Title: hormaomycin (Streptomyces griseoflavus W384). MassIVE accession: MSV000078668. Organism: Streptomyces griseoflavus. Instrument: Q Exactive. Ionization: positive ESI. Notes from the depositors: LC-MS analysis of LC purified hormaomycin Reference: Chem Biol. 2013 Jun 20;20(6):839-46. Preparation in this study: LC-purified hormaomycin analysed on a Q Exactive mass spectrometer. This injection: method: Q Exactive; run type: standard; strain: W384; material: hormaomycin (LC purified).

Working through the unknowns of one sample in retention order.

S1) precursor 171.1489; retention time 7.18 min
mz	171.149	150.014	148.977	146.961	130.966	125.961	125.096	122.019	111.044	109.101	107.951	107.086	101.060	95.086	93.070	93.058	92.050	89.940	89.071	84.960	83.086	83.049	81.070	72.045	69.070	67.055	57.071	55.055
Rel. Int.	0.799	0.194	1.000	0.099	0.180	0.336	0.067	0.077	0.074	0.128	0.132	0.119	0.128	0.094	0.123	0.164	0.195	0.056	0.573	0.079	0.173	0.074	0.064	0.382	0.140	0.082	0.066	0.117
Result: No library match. Formula: undetermined. Low-mass fragments fit 109.101 C8H13+, 95.086 C7H11+, 89.071 C3H9N2O+, 83.086 C6H11+, 83.049 C5H7O+, 81.070 C6H9+, 72.045 C3H6NO+, 69.070 C5H9+, 67.055 C5H7+, 57.071 C4H9+, 55.055 C4H7+.

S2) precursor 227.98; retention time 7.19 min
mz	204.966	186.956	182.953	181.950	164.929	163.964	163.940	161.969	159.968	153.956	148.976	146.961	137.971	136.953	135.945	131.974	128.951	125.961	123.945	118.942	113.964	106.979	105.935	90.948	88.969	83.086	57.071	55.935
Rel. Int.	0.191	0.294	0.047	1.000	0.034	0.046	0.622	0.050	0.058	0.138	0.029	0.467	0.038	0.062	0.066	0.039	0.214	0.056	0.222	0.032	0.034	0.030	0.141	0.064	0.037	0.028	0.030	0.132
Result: Likely inorganic or metal-containing ion. Confidence 0.80.

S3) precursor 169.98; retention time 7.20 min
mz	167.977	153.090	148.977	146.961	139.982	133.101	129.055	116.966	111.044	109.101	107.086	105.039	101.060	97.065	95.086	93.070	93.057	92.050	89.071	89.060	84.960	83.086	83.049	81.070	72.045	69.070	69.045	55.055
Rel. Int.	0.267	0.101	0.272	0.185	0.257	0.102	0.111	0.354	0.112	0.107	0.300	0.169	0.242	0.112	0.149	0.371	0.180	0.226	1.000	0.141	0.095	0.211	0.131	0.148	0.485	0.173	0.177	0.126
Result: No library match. Formula: undetermined.

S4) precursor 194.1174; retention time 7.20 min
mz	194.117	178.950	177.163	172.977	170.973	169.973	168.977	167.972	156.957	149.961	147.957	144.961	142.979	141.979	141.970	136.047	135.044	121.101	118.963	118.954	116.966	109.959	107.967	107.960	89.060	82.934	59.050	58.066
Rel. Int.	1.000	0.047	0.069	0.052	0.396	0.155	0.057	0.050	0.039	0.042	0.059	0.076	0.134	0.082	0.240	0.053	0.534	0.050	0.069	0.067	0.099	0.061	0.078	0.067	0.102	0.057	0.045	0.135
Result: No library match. Formula: undetermined. Low-mass fragments fit 121.101 C9H13+, 89.060 C4H9O2+, 59.050 C3H7O+, 58.066 C3H8N+.

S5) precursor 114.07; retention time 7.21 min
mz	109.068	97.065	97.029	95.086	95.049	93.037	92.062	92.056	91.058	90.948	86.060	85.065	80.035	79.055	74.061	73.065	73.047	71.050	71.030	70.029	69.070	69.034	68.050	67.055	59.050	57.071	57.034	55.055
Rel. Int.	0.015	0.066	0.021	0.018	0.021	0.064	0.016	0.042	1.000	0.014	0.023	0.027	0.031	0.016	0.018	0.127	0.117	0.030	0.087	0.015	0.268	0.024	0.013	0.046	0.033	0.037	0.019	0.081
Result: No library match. Formula: undetermined. Low-mass fragments fit 73.065 C4H9O+, 69.070 C5H9+, 55.055 C4H7+.

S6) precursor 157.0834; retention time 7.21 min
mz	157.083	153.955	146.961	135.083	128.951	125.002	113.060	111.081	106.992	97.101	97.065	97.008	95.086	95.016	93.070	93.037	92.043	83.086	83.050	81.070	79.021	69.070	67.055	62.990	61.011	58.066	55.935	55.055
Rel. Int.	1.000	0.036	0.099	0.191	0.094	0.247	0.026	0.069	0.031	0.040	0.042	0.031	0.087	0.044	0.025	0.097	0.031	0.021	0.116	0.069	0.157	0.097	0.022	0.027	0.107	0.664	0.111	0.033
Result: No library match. Formula: undetermined. Low-mass fragments fit 83.050 C5H7O+.

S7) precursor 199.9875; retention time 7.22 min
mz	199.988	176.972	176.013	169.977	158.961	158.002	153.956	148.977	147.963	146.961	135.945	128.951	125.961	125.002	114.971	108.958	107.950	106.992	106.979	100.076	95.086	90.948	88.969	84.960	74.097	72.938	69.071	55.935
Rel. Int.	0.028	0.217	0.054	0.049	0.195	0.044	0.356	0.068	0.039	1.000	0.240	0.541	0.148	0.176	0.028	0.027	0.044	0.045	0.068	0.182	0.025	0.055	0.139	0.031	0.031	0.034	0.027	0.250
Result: Likely inorganic or metal-containing ion. Confidence 0.80.

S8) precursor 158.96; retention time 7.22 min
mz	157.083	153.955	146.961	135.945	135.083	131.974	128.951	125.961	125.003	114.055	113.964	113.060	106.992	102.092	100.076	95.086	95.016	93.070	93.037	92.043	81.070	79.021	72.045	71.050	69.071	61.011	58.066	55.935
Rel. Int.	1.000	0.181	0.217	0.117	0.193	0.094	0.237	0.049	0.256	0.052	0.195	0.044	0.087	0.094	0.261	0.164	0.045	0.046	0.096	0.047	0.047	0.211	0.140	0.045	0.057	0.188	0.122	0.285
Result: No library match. Formula: undetermined.

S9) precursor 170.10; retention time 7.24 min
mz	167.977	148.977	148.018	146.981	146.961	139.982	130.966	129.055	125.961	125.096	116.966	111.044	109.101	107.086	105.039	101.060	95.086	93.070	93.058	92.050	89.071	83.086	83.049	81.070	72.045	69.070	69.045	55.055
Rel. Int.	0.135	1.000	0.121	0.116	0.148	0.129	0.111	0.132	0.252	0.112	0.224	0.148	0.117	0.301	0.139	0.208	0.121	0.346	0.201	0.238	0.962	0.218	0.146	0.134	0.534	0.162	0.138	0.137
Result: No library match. Formula: undetermined. Low-mass fragments fit 109.101 C8H13+, 107.086 C8H11+, 95.086 C7H11+, 93.070 C7H9+, 89.071 C3H9N2O+, 83.086 C6H11+, 81.070 C6H9+, 69.070 C5H9+, 55.055 C4H7+.

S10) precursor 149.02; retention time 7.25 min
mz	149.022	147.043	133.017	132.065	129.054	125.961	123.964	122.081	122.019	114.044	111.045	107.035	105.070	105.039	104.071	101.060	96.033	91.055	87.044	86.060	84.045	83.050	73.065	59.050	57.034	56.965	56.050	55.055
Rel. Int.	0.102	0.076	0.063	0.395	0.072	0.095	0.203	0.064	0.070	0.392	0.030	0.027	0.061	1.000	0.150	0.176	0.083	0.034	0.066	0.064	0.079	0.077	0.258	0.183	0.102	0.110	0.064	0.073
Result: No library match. Formula: undetermined. Low-mass fragments fit 57.034 C3H5O+.

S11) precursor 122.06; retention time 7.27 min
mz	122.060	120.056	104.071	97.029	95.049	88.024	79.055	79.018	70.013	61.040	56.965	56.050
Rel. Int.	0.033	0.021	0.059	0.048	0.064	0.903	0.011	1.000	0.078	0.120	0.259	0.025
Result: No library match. Formula: undetermined. Low-mass fragments fit 95.049 C6H7O+, 79.018 C5H3O+.

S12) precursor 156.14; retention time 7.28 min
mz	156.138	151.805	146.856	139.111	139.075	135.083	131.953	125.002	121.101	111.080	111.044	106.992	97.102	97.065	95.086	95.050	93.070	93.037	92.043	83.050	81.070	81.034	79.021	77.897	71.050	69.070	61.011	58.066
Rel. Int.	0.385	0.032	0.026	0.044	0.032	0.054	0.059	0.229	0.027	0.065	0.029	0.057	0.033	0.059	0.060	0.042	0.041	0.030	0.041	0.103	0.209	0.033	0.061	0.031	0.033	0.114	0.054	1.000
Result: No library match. Formula: undetermined. Low-mass fragments fit 111.080 C7H11O+, 97.065 C6H9O+, 95.086 C7H11+, 83.050 C5H7O+, 81.070 C6H9+, 69.070 C5H9+, 58.066 C3H8N+.

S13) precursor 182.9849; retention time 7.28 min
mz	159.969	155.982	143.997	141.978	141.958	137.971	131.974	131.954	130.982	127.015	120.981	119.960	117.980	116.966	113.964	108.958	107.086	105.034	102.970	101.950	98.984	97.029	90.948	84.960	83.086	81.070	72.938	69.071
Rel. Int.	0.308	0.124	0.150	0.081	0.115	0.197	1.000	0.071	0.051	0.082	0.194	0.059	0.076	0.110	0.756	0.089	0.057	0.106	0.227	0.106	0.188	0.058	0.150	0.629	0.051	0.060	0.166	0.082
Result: Likely inorganic or metal-containing ion. Confidence 0.80.

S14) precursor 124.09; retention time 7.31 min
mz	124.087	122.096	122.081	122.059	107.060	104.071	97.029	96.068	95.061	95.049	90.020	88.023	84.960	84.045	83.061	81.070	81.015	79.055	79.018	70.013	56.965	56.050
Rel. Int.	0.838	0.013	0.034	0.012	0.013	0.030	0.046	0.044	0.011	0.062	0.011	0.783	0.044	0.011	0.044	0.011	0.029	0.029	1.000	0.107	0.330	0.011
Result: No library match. Formula: undetermined. Low-mass fragments fit 95.049 C6H7O+.

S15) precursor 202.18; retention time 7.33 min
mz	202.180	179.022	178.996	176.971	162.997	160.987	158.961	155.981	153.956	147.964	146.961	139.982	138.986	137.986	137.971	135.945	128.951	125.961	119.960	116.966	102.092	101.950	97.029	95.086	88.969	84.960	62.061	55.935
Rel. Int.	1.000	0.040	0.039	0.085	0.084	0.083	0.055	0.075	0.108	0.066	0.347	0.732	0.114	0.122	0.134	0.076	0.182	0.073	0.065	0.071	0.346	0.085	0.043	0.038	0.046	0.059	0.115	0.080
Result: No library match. Formula: undetermined. Low-mass fragments fit 102.092 C5H12NO+, 62.061 C2H8NO+.
